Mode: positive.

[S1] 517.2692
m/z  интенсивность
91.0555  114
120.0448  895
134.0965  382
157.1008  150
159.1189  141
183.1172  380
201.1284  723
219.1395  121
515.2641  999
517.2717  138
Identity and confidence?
Fragments with one fitting formula: 134.0965 C9H12N+. Observed at 4.7 min.

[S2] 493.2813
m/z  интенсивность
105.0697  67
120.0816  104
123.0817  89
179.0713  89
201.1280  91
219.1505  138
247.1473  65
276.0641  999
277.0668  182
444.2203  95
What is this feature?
Fragments with one fitting formula: 120.0816 C8H10N+, 105.0697 C8H9+. Observed at 4.7 min.

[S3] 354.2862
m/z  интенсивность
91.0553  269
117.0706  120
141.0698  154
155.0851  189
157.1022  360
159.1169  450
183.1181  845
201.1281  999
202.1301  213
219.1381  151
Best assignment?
Fragments with one fitting formula: 159.1169 C12H15+, 141.0698 C11H9+, 117.0706 C9H9+. Observed at 4.8 min.

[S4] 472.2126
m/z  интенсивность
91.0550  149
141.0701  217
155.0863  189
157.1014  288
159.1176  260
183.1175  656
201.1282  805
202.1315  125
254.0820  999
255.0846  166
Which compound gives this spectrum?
Fragments with one fitting formula: 159.1176 C12H15+, 157.1014 C12H13+, 155.0863 C12H11+, 141.0701 C11H9+, 91.0550 C7H7+. Formula candidates: C21H34N3O7S+ (score 0.33, explains 97%). Observed at 4.8 min.

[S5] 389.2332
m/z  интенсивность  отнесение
143.0857  204  C11H11+
145.1017  173  C11H13+
157.1014  236  C12H13+
159.1172  999  C12H15+
183.1176  151  C14H15+
185.1332  950  C14H17+
209.1331  150  C16H17+
211.1487  550  C16H19+
229.1593  225  C16H21O+
235.1482  138
What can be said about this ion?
Likely formula C23H32O5 ([M+H]+, ion C23H33O5+). Observed at 4.8 min.
Candidates, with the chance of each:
  CC(CCO)C(=O)OC1CCC=C2C=CC(C)C(CCC3CC(O)CC(=O)O3)C21 as [M+H-H2O]+ (0.16)
  CC=C(C)C(=O)OC1CCC=C2C=CC(C)C(CCC3CC(O)CC(=O)O3)C21 as [M+H]+ (in silico) (0.13)
  CC1C=C2C=CC(C)C(CCC3CC(O)CC(=O)O3)C2C(OC(=O)C2CC2)C1 as [M+H]+ (0.03)
  none of these (0.68)

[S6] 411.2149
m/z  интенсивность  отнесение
159.1158  57
171.1187  41
187.1480  53  C14H19+
189.1659  44
213.1662  49
273.1864  87  C18H25O2+
309.1481  105  C18H22NaO3+
311.1628  635  C18H24NaO3+
312.1644  147
411.2149  999  C23H32NaO5+ precursor
Annotation?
Tentative composition C23H32NaO5+. Observed at 4.8 min.

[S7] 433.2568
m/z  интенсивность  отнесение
331.1892  841  C18H28NaO4+
332.1927  172
433.2566  999  C23H38NaO6+ precursor
Which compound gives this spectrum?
Tentative composition C23H38NaO6+. Observed at 4.8 min.
Candidates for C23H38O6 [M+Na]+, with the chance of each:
  CCC(C)C(=O)OC1CCCC2C=CC(C)C(CCC(O)CC(O)CC(=O)O)C21 (0.14)
  CCC(C)C(=O)OC1CC(C)CC2C=CCC(CCC(O)CC(O)CC(=O)O)C21 (0.04)
  none of these (0.82)

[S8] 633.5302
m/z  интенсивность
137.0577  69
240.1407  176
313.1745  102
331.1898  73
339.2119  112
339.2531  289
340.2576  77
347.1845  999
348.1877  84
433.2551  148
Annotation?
The ion is C36H73O8+. This scan alone may not settle the call. Observed at 4.8 min.

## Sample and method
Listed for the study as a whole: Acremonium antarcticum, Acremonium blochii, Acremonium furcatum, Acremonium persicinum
Mass spectrometer: impact HD
Preparation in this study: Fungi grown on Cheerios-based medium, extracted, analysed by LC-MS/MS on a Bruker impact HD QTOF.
Method: LC-MS/MS, Bruker impact HD
Medium: Cheerios-based medium
Dataset: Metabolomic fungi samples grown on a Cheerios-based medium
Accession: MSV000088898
